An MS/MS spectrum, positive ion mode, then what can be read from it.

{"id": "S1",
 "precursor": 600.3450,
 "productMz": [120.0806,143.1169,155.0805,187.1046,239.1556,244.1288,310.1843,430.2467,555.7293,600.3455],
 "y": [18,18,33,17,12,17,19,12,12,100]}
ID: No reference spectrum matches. No confident formula. By mass alone: 120.0806 C8H10N+. It comes off at 1.1 min.

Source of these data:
Sample origin: Cutibacterium acnes
MS platform: maXis
Run details: material: bacterial culture; medium: fecal culture medium with bile salts; strain: Propionibacterium acnes SK137; method: polar C18 reverse phase, positive ESI, maXis Q-ToF; extract: methanol; time: 72 h anaerobic incubation
Title: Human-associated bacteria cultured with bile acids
